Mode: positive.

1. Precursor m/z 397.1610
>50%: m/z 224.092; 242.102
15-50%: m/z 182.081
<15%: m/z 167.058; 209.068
Best ion formula, uncertain: C18H25N2O8+. (p = 0.83). Retention time: 121 s.
Peak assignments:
242.102: C11H16NO5+
224.092: C11H14NO4+
182.081: C9H12NO3+

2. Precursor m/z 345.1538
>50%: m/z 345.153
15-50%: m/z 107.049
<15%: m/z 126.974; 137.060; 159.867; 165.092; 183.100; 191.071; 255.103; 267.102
Losses from the precursor: C6H10O5 to 183.100. Low-mass fragments fit 107.049 C7H7O+. Retention time: 121 s.

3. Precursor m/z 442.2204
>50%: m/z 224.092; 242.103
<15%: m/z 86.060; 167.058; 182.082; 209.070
Low-mass fragments fit 86.060 C4H8NO+. Tentative formulas, best first: C23H33NNaO6+ (93% of fragment height). Retention time: 121 s.

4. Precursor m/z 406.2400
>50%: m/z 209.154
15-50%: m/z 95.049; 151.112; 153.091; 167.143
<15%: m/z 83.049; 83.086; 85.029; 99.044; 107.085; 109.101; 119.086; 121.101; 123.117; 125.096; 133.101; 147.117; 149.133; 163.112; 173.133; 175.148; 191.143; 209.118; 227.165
Low-mass fragments fit 173.133 C13H17+, 167.143 C11H19O+, 151.112 C10H15O+, 133.101 C10H13+, 109.101 C8H13+, 107.085 C8H11+, 99.044 C5H7O2+, 95.049 C6H7O+, 83.086 C6H11+, 83.049 C5H7O+. Tentative formulas, best first: C23H36NO3S+ (100% of fragment height). Retention time: 122 s.

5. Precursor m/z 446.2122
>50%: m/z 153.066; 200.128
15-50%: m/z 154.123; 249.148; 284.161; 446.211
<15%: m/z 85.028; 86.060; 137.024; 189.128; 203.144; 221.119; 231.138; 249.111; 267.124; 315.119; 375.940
Low-mass fragments fit 154.123 C9H16NO+, 153.066 C7H9N2O2+, 86.060 C4H8NO+. Tentative formulas, best first: C23H32N3O4S+ (95% of fragment height). Retention time: 122 s.

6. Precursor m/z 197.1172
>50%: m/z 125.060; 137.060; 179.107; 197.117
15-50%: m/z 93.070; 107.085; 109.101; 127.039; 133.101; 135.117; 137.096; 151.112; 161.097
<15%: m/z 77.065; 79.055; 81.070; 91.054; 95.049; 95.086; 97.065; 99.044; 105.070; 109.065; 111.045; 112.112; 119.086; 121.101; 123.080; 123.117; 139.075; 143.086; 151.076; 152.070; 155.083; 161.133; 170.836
[M+H]+ of C11H16O3; best candidate, uncertain: Loliolide, CC1(C)CC(O)CC2(C)OC(=O)C=C12. (p = 0.60). Retention time: 123 s.
Chance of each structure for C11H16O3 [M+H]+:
Loliolide, CC1(C)CC(O)CC2(C)OC(=O)C=C12, p=0.60
other, p=0.40
Peak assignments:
197.117: precursor
179.107: C11H15O2+ loss of H2O
161.097: C11H13O+ loss of 2 H2O
151.112: C10H15O+ loss of CH2O2
143.086: C11H11+ loss of 3 H2O
139.075: C8H11O2+ loss of C3H6O
137.096: C9H13O+ loss of C2H4O2
137.060: C8H9O2+ loss of C3H8O
135.117: C10H15+ loss of CH2O3
133.101: C10H13+ loss of CH2O2 + H2O
127.039: C6H7O3+ loss of C5H10
125.060: C7H9O2+ loss of C4H8O
123.117: C9H15+ loss of C2H2O3
123.080: C8H11O+ loss of C3H6O2
119.086: C9H11+ loss of C2H6O3
109.101: C8H13+ loss of C3H4O3
109.065: C7H9O+ loss of C4H8O2
107.085: C8H11+ loss of C3H6O3
105.070: C8H9+ loss of C3H8O3
99.044: C5H7O2+ loss of C6H10O
95.086: C7H11+
95.049: C6H7O+
93.070: C7H9+
81.070: C6H9+

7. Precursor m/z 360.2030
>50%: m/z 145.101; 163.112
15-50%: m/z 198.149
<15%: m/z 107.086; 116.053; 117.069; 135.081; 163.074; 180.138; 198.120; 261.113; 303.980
Losses from the precursor: C6H10O5 to 198.149, C6H12O6 to 180.138. Low-mass fragments fit 163.112 C11H15O+, 145.101 C11H13+. Tentative formulas, best first: C17H30NO7+ (83% of fragment height). Retention time: 125 s.

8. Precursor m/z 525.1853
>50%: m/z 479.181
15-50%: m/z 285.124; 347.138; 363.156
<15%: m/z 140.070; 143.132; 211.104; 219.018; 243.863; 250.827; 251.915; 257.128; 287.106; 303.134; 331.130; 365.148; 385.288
Losses from the precursor: CH2O2 to 479.181. Retention time: 127 s.

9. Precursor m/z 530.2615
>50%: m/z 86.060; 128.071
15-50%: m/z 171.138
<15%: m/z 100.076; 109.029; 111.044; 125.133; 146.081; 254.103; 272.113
Best ion formula, uncertain: C26H36N5O7+. (p = 0.51). Retention time: 129 s.
Peak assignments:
272.113: C12H18NO6+
171.138: C10H19O2+
146.081: C6H12NO3+
128.071: C6H10NO2+
125.133: C9H17+
111.044: C6H7O2+
109.029: C6H5O2+
100.076: C5H10NO+
86.060: C4H8NO+

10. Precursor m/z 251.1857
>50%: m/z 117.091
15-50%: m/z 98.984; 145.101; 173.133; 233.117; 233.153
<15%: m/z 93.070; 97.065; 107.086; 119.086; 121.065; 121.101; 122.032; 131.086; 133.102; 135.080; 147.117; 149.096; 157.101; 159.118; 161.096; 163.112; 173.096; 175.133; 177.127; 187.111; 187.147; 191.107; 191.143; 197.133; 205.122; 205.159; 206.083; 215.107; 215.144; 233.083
Low-mass fragments fit 117.091 C6H13O2+. Retention time: 130 s.

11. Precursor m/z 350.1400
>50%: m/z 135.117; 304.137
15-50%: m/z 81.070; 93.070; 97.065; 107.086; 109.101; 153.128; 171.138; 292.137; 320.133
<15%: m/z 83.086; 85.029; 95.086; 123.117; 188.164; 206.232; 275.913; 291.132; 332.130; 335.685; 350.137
Low-mass fragments fit 171.138 C10H19O2+, 153.128 C10H17O+, 135.117 C10H15+, 123.117 C9H15+, 109.101 C8H13+, 107.086 C8H11+, 97.065 C6H9O+, 95.086 C7H11+, 93.070 C7H9+, 83.086 C6H11+, 81.070 C6H9+. Retention time: 132 s.

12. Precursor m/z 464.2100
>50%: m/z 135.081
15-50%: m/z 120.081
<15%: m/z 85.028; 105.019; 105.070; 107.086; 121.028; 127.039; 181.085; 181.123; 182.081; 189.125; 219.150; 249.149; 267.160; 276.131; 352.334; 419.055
Low-mass fragments fit 135.081 C9H11O+, 120.081 C8H10N+, 105.070 C8H9+. Possible markers: 120.081 (phenylalanine immonium). Retention time: 136 s.

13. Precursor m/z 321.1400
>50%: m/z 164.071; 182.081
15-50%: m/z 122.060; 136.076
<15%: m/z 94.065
Tentative formulas, best first: C11H21N4O7+ (96% of fragment height); C13H26N2O3PS+ (96% of fragment height). The first would be C11H20N4O7 as [M+H]+. Assuming C11H21N4O7+: fragments: 182.081 C9H12NO3+, 164.071 C9H10NO2+, 136.076 C8H10NO+, 122.060 C7H8NO+. Retention time: 139 s.

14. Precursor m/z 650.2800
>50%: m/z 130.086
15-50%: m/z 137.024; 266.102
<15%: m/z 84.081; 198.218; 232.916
Low-mass fragments fit 130.086 C6H12NO2+, 84.081 C5H10N+. Tentative formulas, best first: C32H44NO13+ (88% of fragment height). Retention time: 139 s.

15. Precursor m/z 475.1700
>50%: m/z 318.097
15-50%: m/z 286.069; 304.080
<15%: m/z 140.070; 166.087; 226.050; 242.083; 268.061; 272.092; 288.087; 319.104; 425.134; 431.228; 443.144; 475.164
No confident match or formula. Retention time: 143 s.

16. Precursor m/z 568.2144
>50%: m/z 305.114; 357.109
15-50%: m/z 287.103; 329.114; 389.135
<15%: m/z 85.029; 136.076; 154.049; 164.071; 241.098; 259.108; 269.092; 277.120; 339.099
Best ion formula, uncertain: C25H34N3O12+. Another ion of the same compound would help confirm this. (p = 0.90). Retention time: 145 s.
Peak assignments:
389.135: C19H21N2O7+
357.109: C18H17N2O6+
329.114: C17H17N2O5+
305.114: C15H17N2O5+
287.103: C15H15N2O4+
277.120: C14H17N2O4+
269.092: C15H13N2O3+
259.108: C14H15N2O3+
241.098: C14H13N2O2+
164.071: C9H10NO2+
136.076: C8H10NO+

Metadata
Organism or sample type: Cucumis melo
Instrument: Q Exactive
Study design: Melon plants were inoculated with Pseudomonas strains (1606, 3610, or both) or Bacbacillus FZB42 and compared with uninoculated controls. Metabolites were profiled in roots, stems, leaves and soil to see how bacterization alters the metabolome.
Treatment: Pseudomonas 3610
Material: leaf 6
Data set: bacterized plants
